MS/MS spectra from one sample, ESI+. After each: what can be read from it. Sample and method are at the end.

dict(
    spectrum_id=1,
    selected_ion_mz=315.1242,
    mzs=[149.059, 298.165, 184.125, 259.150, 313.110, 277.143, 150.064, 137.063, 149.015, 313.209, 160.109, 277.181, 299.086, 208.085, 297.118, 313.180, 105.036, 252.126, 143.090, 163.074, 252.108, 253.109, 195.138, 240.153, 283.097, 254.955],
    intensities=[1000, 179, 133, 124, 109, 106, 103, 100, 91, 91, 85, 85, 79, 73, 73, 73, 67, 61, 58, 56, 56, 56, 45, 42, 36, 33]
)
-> [M+H]+ of C18H18O5, probably Diethylene glycol dibenzoate, O=C(OCCOCCOC(=O)c1ccccc1)c1ccccc1. A better scan would help confirm this. Confidence 0.87. RT 2.3 min.
Ranked candidates for C18H18O5 [M+H]+: Diethylene glycol dibenzoate, O=C(OCCOCCOC(=O)c1ccccc1)c1ccccc1: 0.87; not listed: 0.13
Peaks: 163.074 C10H11O2+ (C8H8O3 lost); 149.059 C9H9O2+ (C9H10O3 lost)

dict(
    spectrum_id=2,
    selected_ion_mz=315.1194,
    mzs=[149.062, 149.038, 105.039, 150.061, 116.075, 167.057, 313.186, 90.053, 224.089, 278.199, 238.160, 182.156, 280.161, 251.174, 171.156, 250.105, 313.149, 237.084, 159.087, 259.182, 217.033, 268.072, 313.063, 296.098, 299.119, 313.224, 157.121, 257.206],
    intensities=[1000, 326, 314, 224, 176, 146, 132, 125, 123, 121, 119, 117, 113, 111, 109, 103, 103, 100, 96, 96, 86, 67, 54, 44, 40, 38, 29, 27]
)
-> Ion formula C18H19O5+; adduct and structure open. A better scan would help confirm this. Some main peaks are unassigned, so the spectrum may be mixed. RT 2.4 min.

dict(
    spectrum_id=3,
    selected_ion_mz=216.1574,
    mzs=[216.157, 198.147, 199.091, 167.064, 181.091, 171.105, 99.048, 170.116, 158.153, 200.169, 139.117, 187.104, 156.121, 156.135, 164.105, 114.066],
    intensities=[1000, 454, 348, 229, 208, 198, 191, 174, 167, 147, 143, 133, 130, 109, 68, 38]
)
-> Ion formula probably C11H22NO3+. A better scan would help confirm this. RT 2.3 min.

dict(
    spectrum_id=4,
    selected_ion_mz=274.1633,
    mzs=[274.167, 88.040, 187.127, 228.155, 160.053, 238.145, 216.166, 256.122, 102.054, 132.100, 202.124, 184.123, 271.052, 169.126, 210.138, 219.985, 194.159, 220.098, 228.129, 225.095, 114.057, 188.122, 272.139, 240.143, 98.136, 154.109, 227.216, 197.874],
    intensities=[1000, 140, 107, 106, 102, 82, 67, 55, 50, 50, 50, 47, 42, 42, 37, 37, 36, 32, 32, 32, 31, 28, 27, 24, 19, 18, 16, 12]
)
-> Ion formula probably C13H24NO5+. A better scan would help confirm this. RT 2.3 min.

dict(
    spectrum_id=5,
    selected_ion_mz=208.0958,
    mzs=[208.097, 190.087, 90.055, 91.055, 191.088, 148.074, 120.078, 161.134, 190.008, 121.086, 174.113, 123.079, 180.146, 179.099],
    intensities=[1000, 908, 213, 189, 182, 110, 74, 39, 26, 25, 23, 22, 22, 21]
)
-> [M+H]+ of C11H13NO3, probably phenylacetyl-beta-alanine, O=C(O)CCNC(=O)Cc1ccccc1. Confidence 0.77. RT 2.4 min.
Ranked candidates for C11H13NO3 [M+H]+: phenylacetyl-beta-alanine, O=C(O)CCNC(=O)Cc1ccccc1: 0.77; not listed: 0.23
Peaks: 208.097 C11H14NO3+ precursor; 190.087 C11H12NO2+ (H2O lost); 91.055 C7H7+ benzyl/tropylium; 90.055 C3H8NO2+ (C8H6O lost)

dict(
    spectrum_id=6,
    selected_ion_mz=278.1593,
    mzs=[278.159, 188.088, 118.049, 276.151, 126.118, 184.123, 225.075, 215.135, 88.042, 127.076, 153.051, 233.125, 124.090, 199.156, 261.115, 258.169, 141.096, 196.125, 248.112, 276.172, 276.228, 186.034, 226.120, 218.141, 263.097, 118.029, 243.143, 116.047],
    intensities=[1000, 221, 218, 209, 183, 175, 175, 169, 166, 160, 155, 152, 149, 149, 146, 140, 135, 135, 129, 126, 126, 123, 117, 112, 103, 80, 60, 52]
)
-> Small ions: 118.049 C4H8NO3+. RT 2.4 min.

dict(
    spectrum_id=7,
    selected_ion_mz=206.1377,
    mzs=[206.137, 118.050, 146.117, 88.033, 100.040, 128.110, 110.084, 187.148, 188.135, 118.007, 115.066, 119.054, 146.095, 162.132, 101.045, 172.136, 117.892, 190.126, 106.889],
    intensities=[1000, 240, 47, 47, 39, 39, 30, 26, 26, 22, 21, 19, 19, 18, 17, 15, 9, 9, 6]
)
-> Ion formula C9H20NO4+; adduct and structure open. A better scan would help confirm this. Confidence 0.97. RT 2.3 min.
Peaks: 206.137 C9H20NO4+ precursor; 146.117 C7H16NO2+ (C2H4O2 lost); 118.050 C4H8NO3+ (C5H12O lost); 100.040 C4H6NO2+ (C5H14O2 lost)

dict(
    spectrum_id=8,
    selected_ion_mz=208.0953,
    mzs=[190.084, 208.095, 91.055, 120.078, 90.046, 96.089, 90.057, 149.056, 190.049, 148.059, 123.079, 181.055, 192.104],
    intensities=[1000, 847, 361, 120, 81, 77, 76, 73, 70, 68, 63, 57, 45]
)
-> Ion formula C11H14NO3+; adduct and structure open. A better scan would help confirm this. RT 2.4 min.

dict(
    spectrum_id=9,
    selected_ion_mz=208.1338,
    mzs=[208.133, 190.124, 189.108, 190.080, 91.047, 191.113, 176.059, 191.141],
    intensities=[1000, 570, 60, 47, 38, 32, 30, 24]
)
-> Ion formula probably C12H18NO2+. Confidence 0.65. RT 2.3 min.
Peaks: 208.133 C12H18NO2+ precursor; 190.124 C12H16NO+ (H2O lost)

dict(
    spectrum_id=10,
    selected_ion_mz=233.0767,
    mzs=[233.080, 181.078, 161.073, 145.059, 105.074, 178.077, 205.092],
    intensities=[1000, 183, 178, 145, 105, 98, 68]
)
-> Ion formula probably C11H14NaO4+. This ion alone may not settle the call. RT 2.4 min.

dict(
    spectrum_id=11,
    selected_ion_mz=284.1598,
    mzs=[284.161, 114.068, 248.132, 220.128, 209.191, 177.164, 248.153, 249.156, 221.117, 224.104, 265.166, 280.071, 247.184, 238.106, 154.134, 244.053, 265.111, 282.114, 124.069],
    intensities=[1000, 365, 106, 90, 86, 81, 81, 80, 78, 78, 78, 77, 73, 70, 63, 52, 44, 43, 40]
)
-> Ion formula probably C13H22N3O4+. This ion alone may not settle the call. RT 2.2 min.

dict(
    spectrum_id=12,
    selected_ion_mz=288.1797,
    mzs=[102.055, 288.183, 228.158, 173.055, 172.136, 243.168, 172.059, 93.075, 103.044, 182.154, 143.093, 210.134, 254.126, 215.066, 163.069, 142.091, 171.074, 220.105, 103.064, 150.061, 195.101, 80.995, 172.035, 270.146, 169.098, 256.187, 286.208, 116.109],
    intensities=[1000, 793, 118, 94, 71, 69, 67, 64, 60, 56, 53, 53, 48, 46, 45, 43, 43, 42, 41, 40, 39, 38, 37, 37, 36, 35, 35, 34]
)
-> Ion formula probably C14H26NO5+. Confidence 0.57. RT 2.4 min.
Peaks: 288.183 C14H26NO5+ precursor; 228.158 C12H22NO3+ (C2H4O2 lost); 210.134 C8H20NO5+ (C6H6 lost); 182.154 C11H20NO+ (C3H6O4 lost); 172.059 C7H10NO4+ (C7H16O lost); 102.055 C4H8NO2+ (C10H18O3 lost)

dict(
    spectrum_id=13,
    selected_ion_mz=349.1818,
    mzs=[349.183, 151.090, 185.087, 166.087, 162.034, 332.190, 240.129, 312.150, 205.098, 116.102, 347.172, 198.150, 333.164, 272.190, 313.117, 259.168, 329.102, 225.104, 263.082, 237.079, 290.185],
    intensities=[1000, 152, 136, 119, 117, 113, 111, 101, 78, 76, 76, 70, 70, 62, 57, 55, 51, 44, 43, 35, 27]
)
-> Ion formula probably C14H30NaO8+. This ion alone may not settle the call. RT 2.3 min.

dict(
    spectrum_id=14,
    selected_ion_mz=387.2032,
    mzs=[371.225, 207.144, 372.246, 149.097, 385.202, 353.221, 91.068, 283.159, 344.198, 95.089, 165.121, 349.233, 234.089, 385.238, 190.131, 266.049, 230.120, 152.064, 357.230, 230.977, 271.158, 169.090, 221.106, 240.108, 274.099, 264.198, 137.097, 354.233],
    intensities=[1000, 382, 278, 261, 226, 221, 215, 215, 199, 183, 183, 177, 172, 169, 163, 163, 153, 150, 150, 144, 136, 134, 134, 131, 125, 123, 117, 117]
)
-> Ion formula probably C19H31O8+. A better scan would help confirm this. Some main peaks are unassigned, so the spectrum may be mixed. RT 2.4 min.

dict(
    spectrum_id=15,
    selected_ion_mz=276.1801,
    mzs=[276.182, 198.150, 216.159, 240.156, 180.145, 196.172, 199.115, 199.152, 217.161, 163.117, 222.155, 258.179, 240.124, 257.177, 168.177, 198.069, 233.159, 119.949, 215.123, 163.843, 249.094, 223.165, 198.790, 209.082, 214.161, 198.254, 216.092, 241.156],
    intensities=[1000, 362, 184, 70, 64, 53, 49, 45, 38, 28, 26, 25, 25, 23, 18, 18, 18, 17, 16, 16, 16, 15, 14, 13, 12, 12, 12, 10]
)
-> C13H26NO5+; most likely C13H25NO5 as [M+H]+. No structure assigned. A better scan would help confirm this. Confidence 0.87. RT 2.2 min.
Peaks: 276.182 C13H26NO5+ precursor; 216.159 C11H22NO3+ (C2H4O2 lost); 198.150 C11H20NO2+ (C2H6O3 lost)

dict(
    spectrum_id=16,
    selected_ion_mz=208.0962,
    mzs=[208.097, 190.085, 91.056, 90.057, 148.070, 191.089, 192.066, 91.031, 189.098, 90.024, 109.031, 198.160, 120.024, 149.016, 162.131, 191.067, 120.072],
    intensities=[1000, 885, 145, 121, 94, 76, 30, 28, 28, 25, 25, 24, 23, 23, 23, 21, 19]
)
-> C11H14NO3+; most likely C11H13NO3 as [M+H]+. No structure assigned. A better scan would help confirm this. Confidence 0.84. RT 2.5 min.
Peaks: 208.097 C11H14NO3+ precursor; 190.085 C11H12NO2+ (H2O lost)

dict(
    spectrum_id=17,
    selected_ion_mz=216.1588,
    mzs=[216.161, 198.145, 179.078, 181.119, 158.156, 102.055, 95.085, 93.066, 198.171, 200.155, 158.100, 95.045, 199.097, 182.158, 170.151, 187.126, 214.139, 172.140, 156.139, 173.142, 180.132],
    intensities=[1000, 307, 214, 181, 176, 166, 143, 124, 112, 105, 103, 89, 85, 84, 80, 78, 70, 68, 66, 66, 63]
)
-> Ion formula probably C11H22NO3+. RT 2.3 min.

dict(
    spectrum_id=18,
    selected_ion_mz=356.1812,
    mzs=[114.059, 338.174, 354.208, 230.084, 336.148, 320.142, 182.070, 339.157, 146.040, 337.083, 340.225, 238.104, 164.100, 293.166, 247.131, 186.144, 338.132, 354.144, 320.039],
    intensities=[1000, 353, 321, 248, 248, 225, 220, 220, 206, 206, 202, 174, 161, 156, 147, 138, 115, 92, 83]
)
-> Precursor loses NH3 to 339.157, H2O to 338.174. RT 2.4 min.

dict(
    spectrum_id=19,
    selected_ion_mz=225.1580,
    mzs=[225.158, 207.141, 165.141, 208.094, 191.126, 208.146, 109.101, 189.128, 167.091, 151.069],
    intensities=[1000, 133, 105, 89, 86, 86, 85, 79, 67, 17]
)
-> Ion formula probably C12H21N2O2+. A better scan would help confirm this. RT 2.4 min.

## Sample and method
Sample origin: Homo sapiens
Acquired on: maXis
Preparation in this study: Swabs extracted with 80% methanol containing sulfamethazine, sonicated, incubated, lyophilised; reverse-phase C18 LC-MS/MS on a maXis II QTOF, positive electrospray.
Clinical group: deceased
Method: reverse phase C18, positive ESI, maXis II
Extract: 80% methanol
Material: skin swab
Treatment: decomposition of donor body outdoors
Dataset: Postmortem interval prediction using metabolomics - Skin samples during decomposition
